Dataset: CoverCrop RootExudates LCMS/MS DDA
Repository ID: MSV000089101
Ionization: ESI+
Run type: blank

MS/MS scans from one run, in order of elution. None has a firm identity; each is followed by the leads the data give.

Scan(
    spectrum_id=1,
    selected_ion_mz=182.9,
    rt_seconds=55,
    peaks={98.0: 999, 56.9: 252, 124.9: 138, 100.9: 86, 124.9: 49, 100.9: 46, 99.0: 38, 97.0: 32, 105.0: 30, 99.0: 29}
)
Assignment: Reads as inorganic or metal-containing ion.

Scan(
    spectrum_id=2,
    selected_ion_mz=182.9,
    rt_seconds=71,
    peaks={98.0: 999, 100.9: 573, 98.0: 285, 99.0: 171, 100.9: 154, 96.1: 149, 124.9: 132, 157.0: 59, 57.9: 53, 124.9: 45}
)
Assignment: Reads as inorganic or metal-containing ion.

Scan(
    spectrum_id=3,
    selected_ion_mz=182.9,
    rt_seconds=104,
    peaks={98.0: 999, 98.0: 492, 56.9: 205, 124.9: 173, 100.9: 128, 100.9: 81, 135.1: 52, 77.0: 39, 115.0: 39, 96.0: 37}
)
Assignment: Reads as inorganic or metal-containing ion.

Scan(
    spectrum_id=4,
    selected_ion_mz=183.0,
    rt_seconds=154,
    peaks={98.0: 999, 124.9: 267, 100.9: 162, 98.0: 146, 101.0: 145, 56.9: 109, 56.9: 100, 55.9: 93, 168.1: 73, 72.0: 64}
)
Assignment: Reads as inorganic or metal-containing ion.

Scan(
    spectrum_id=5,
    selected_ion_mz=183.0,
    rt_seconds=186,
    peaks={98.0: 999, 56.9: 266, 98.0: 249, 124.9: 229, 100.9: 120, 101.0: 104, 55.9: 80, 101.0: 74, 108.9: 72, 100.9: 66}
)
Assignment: Reads as inorganic or metal-containing ion.

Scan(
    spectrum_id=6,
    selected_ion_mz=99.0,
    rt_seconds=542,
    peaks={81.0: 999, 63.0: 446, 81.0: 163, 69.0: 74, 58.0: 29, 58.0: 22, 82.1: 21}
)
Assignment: Reads as inorganic or metal-containing ion.

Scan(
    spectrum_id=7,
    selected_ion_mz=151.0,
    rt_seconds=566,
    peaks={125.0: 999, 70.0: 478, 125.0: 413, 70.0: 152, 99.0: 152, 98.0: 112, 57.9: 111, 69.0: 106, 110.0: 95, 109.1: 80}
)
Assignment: Reads as inorganic or metal-containing ion. This scan alone may not settle the call.

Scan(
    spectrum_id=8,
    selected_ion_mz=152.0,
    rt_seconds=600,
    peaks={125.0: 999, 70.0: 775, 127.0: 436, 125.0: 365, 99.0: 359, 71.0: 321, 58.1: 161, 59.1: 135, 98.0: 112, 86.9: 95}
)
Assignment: Reads as inorganic or metal-containing ion.
